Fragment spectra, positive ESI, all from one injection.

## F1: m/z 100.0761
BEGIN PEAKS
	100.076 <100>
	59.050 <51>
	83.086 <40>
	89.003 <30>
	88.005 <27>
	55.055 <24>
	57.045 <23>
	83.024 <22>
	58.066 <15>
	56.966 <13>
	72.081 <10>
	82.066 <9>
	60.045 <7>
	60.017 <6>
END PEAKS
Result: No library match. No formula scored well. Mass differences fit H2O to 82.066, CO to 72.081, C2H2O to 58.066, CH3NO to 55.055. Low-mass fragments fit 82.066 C5H8N+, 72.081 C4H10N+, 60.045 C2H6NO+, 59.050 C3H7O+, 58.066 C3H8N+, 57.045 C2H5N2+, 55.055 C4H7+. It comes off at 5.7 min.

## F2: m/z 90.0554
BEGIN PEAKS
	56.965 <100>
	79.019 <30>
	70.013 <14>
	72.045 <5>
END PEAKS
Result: Best ion formula, uncertain: C3H8NO2+. Some main peaks are unassigned, so the spectrum may be mixed. It comes off at 5.7 min.

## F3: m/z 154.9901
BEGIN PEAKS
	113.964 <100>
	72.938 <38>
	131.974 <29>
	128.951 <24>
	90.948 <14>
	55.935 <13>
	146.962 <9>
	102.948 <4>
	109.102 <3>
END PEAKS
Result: Likely inorganic or metal-containing ion. It comes off at 5.7 min.

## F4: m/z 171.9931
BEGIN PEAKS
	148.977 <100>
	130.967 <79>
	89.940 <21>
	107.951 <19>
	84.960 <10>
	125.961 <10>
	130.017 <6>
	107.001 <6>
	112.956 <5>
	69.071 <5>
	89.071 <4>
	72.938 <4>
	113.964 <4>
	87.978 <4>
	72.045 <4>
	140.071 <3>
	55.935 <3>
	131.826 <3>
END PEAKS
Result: Likely inorganic or metal-containing ion. It comes off at 5.7 min.

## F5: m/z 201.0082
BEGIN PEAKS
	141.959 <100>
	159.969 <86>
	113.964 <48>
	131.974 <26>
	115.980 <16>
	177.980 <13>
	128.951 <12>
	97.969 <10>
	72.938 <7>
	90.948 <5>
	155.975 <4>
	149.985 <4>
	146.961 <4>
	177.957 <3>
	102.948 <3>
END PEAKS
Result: Likely inorganic or metal-containing ion. It comes off at 5.7 min.

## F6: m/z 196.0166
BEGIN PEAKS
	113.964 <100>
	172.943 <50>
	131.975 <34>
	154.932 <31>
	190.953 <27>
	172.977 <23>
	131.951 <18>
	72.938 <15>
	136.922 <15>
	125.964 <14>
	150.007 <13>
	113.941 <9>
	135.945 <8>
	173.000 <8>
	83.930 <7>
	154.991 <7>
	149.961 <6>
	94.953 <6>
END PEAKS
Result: Likely inorganic or metal-containing ion. It comes off at 5.7 min.

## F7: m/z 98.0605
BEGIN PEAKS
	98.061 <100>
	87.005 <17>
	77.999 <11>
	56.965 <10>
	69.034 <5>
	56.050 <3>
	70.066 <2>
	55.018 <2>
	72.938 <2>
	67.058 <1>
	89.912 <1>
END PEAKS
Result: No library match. No formula scored well. Mass differences fit CO to 70.066, C2H2O to 56.050. Low-mass fragments fit 70.066 C4H8N+, 69.034 C4H5O+, 56.050 C3H6N+, 55.018 C3H3O+. It comes off at 5.8 min.

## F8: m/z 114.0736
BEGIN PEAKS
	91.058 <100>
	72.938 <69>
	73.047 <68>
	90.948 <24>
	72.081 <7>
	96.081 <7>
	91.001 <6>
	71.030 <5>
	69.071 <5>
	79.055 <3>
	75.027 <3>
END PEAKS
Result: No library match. No formula scored well. It comes off at 5.8 min.

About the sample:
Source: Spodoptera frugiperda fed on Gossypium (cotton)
MS platform: Q Exactive
Preparation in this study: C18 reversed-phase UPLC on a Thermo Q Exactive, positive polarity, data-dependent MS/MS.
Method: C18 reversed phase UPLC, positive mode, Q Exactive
Material: larval faeces
Project: Massive Cotton pos gutcontent faeces
